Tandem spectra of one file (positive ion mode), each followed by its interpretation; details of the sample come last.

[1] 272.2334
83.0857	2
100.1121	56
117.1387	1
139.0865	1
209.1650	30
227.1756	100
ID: Mass differences fit C2H7N to 227.1756. Candidate ion formulas, none certain: C14H30N3O2+, score 0.86. Top candidate: [M+H]+ of C14H29N3O2. If C14H30N3O2+: fragment formulas: 227.1756 C12H23N2O2+, 209.1650 C12H21N2O+, 100.1121 C6H14N+. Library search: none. RT = 2.9 min

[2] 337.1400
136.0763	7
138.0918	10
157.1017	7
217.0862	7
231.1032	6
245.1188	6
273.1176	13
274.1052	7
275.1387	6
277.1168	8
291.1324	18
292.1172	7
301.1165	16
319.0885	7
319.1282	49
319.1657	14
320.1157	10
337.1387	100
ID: Composition C16H21N2O6+; not identified further. RT = 3.1 min

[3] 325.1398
124.0760	13	C7H10NO+
136.0759	18	C8H10NO+
173.0962	18	C12H13O+
201.0910	16	C13H13O2+
215.1062	18	C14H15O2+
218.1176	17	C13H16NO2+
219.0990	13
250.1091	13
261.1173	19
262.1076	25	C14H16NO4+
279.1345	24	C14H19N2O4+
280.1183	16	C14H18NO5+
289.1133	20
290.1031	16	C15H16NO5+
307.1277	78
307.1655	18
308.1132	27	C15H18NO6+
325.1383	100	precursor
ID: Composition C15H21N2O6+; not identified further. Confidence 0.99. RT = 3.2 min

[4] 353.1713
159.0807	1	C11H11O+
199.1115	1	C14H15O+
201.0889	1
215.1066	2	C14H15O2+
219.1136	19	C12H15N2O2+
229.0869	1	C14H13O3+
243.1024	2	C15H15O3+
261.1142	1
271.0977	2	C16H15O4+
289.1104	2
293.1113	1
307.1239	2
317.1073	2
317.1444	1
335.1225	7
335.1608	3	C17H23N2O5+
336.1098	2
353.1722	100	precursor
ID: Tentative composition C17H25N2O6+. Another ion of the same compound would help confirm this. Confidence 0.63. RT = 3.2 min

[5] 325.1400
124.0758	11	C7H10NO+
171.1170	10	C13H15+
173.0967	11	C12H13O+
199.1114	11	C14H15O+
201.0915	10	C13H13O2+
215.1068	12	C14H15O2+
215.1428	10
241.1227	13
245.1278	11
261.1174	17
262.1075	14	C14H16NO4+
279.1308	17
280.1175	10	C14H18NO5+
289.1135	17
290.1022	19	C15H16NO5+
307.1276	48
308.1137	19	C15H18NO6+
325.1411	100	precursor
ID: Composition C15H21N2O6+; not identified further. A better scan would help confirm this. Confidence 0.97. RT = 3.3 min

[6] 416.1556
245.1180	18	C15H17O3+
271.0972	22	C16H15O4+
273.1132	20	C16H17O4+
289.1075	36	C16H17O5+
299.1282	23
307.1178	24	C16H19O6+
317.1024	52	C17H17O6+
317.1392	24
335.1126	72	C17H19O7+
335.1500	21
345.1011	30
345.1285	29
353.1239	43	C17H21O8+
363.1075	71	C18H19O8+
363.1455	34
381.1172	100
381.1566	26
399.1248	32
ID: Ion C18H26NO10+, likely [M+NH4]+ of C18H22O10; structure open. Confidence 0.98. RT = 3.3 min

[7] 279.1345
124.0761	6	C7H10NO+
145.1015	5	C11H13+
147.0917	16	C9H11N2+
159.0811	4	C11H11O+
173.0958	5	C12H13O+
189.0897	5
190.1230	4	C12H16NO+
215.1074	5
216.1024	7	C13H14NO2+
233.1282	10	C13H17N2O2+
234.1124	10	C13H16NO3+
243.1124	5	C14H15N2O2+
247.1085	9	C13H15N2O3+
247.1427	7
261.1237	35	C14H17N2O3+
261.1592	11
262.1071	9	C14H16NO4+
279.1343	100	precursor
ID: Tentative composition C14H19N2O4+. Confidence 0.84. RT = 3.4 min

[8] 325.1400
101.0423	6
140.0708	100	C7H10NO2+
145.1012	7	C11H13+
173.0961	8	C12H13O+
183.0768	70	C8H11N2O3+
201.0914	6	C13H13O2+
215.1062	7	C14H15O2+
218.1185	7	C13H16NO2+
243.1011	7
261.1150	13
262.1082	11	C14H16NO4+
279.1318	12
280.1174	10	C14H18NO5+
289.1119	10
307.1276	31
307.1658	7
308.1139	14	C15H18NO6+
325.1368	46	precursor
ID: Composition C15H21N2O6+; not identified further. A better scan would help confirm this. Confidence 0.93. RT = 3.4 min

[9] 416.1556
245.1186	17
247.0967	17	C14H15O4+
271.0975	25	C16H15O4+
289.1072	30	C16H17O5+
299.1286	19
307.1182	23	C16H19O6+
317.1024	47	C17H17O6+
317.1391	31
335.1128	62	C17H19O7+
335.1503	17
345.1012	24
345.1335	28
353.1237	42	C17H21O8+
363.1072	68	C18H19O8+
363.1454	31
381.1165	100
381.1559	23
399.1285	43	C18H23O10+
ID: Ion C18H26NO10+, likely [M+NH4]+ of C18H22O10; structure open. Confidence 0.98. RT = 3.4 min

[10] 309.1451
124.0761	10	C7H10NO+
138.0914	6	C8H12NO+
147.0920	7	C9H11N2+
173.0962	7	C12H13O+
175.1105	6
203.1064	6	C13H15O2+
217.0853	9	C13H13O3+
245.1200	7
246.1133	8	C14H16NO3+
263.1378	8
264.1239	7	C14H18NO4+
265.1039	10
273.1195	6
277.1188	8	C14H17N2O4+
291.0957	9
291.1334	43	C15H19N2O4+
292.1157	9
309.1443	100	precursor
ID: Ion C15H21N2O5+, likely [M+H]+ of C15H20N2O5; structure open. Confidence 0.74. RT = 3.4 min

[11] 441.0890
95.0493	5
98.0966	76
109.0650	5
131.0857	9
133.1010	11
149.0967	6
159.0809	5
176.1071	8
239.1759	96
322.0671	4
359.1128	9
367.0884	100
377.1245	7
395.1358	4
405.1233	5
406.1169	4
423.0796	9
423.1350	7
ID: Mass differences fit C2H2O3 to 367.0884. Fragments with one fitting formula: 149.0967 C10H13O+, 133.1010 C10H13+, 131.0857 C10H11+, 98.0966 C6H12N+. No formula scored well. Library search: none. RT = 3.4 min

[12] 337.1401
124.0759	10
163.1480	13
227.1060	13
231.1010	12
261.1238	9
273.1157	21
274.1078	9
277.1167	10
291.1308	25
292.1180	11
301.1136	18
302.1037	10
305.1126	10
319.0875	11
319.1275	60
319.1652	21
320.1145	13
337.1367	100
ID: Mass differences fit NH3 to 320.1145, H2O + NH3 to 302.1037, CH3NO to 292.1180. Fragments with one fitting formula: 163.1480 C12H19+, 124.0759 C7H10NO+. No formula scored well. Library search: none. RT = 3.4 min

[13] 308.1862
147.1168	1	C11H15+
152.0713	2	C8H10NO2+
175.1119	1	C12H15O+
178.1587	1	C12H20N+
192.1384	2	C12H18NO+
234.1495	1	C14H20NO2+
240.1601	1	C13H22NO3+
244.0967	2
262.1064	2
262.1812	3	C16H24NO2+
264.1966	1	C16H26NO2+
272.1305	1
272.1651	2	C17H22NO2+
290.1034	4
290.1411	3
290.1754	7	C17H24NO3+
291.1334	3
308.1862	100	precursor
ID: Ion C17H26NO4+, likely [M+H]+ of C17H25NO4; structure open. A better scan would help confirm this. Confidence 0.72. RT = 3.5 min

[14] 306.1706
96.0810	5	C6H10N+
107.0857	1	C8H11+
225.1127	1	C12H17O4+
228.1033	2
228.1388	5	C15H18NO+
235.0973	1	C13H15O4+
253.1074	3
256.1338	6	C16H18NO2+
260.0938	1
260.1660	3
271.0851	2
271.1161	2
274.1446	14	C16H20NO3+
288.1255	3
288.1601	11	C17H22NO3+
288.1954	2
289.1210	2
306.1707	100	precursor
ID: Ion C17H24NO4+, likely [M+H]+ of C17H23NO4; structure open. Confidence 0.87. RT = 3.5 min

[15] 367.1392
147.0919	18
173.0960	20	C12H13O+
201.0908	17	C13H13O2+
215.1071	19	C14H15O2+
233.1316	22
243.1015	18	C15H15O3+
257.1169	29	C16H17O3+
285.1131	31	C17H17O4+
303.0879	19
303.1250	41
321.1028	20
321.1382	24
331.1220	36
349.0940	19
349.1349	74
349.1767	24
350.1229	24
367.1438	100
ID: Ion C18H23O8+, likely [M+H]+ of C18H22O8; structure open. A better scan would help confirm this. Confidence 0.91. RT = 3.5 min

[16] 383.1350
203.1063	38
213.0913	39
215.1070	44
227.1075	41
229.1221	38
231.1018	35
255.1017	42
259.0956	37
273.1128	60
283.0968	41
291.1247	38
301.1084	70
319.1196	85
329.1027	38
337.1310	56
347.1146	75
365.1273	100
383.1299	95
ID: Mass differences fit 2 H2O to 347.1146, 3 H2O to 329.1027, CH2O2 + H2O to 319.1196. No formula scored well. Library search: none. RT = 3.5 min

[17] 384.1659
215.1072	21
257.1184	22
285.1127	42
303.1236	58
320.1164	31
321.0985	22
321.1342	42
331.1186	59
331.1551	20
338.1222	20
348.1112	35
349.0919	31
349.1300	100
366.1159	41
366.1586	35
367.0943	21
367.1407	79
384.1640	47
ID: Ion C18H26NO8+, likely [M+NH4]+ of C18H22O8; structure open. RT = 3.7 min

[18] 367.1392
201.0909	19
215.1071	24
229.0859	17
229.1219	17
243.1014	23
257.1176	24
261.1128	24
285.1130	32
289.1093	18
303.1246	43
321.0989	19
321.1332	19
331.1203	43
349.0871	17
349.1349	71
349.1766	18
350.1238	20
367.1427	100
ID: Mass differences fit CH2O2 to 321.1332. No formula scored well. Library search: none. RT = 3.7 min

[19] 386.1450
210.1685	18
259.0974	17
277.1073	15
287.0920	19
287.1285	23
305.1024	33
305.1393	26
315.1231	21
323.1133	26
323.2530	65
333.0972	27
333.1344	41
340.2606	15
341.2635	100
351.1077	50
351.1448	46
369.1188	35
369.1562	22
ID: Ion C17H24NO9+, likely [M+NH4]+ of C17H20O9; structure open. RT = 3.8 min

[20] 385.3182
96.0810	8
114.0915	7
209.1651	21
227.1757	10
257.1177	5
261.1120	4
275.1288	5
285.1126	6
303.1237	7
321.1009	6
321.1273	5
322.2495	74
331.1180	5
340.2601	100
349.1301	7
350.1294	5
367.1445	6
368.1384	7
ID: Mass differences fit C2H7N to 340.2601. Fragments with one fitting formula: 114.0915 C6H12NO+, 96.0810 C6H10N+. Candidate ion formulas, none certain: C20H41N4O3+, score 0.14. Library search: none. RT = 3.8 min

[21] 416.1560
87.0444	12	C4H7O2+
89.0600	8	C4H9O2+
103.0392	100	C4H7O3+
103.0755	10	C5H11O2+
133.0858	7	C6H13O3+
147.0655	15	C6H11O4+
191.0916	7	C8H15O5+
235.1174	7	C10H19O6+
317.1026	8	C17H17O6+
317.1392	7
335.1129	13	C17H19O7+
335.1498	6
345.1345	8
353.1234	9	C17H21O8+
363.1074	13	C18H19O8+
363.1452	10
381.1186	19	C18H21O9+
381.1568	9
ID: Ion C18H26NO10+, likely [M+NH4]+ of C18H22O10; structure open. Confidence 0.87. RT = 3.8 min

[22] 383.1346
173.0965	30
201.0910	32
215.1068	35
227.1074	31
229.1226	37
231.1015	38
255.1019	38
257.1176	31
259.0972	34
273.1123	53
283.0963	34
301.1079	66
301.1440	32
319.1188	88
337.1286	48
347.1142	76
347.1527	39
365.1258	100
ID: Mass differences fit 2 H2O to 347.1142, CH2O2 to 337.1286, CH2O2 + H2O to 319.1188. No formula scored well. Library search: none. RT = 3.8 min

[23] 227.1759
83.0858	4	C6H11+
93.0700	6	C7H9+
95.0857	4
100.1123	100	C6H14N+
107.0856	3
109.0650	3
121.0650	6	C8H9O+
123.0806	3
135.0807	8	C9H11O+
149.0601	21
163.0757	10
167.0706	18
181.0862	35
191.0703	4
199.0967	4
209.0826	4
209.1652	30	C12H21N2O+
227.1757	48	precursor
ID: Ion C12H23N2O2+, likely [M+H]+ of C12H22N2O2; structure open. Confidence 0.72. RT = 3.8 min

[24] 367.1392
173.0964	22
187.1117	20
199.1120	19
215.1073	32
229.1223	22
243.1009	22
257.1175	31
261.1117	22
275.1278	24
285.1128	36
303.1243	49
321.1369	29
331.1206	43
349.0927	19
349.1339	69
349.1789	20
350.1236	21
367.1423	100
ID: No formula scored well. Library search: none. RT = 3.8 min

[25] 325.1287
159.0807	25	C11H11O+
159.1171	24	C12H15+
173.0965	37	C12H13O+
187.1118	32	C13H15O+
191.1068	26	C12H15O2+
201.0913	43	C13H13O2+
215.1068	47	C14H15O2+
217.1223	25	C14H17O2+
219.1010	34	C13H15O3+
233.1174	34	C14H17O3+
243.1020	43	C15H15O3+
247.0956	29
261.1129	72	C15H17O4+
279.1245	46
289.1086	50
307.1220	78
308.1139	28
325.1301	100	precursor
ID: Ion C16H21O7+, likely [M+H]+ of C16H20O7; structure open. Confidence 0.83. RT = 4.0 min

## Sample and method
Source given for the study: environmental samples
Mass spectrometer: Q Exactive
This injection: extract: PPL solid-phase extraction, methanol eluate; setting: dark incubation experiment; material: seawater dissolved organic matter extract
Title: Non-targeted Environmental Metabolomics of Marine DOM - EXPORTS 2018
Tags: Metabolomics, DOM, Marine DOM, Phytoplankton
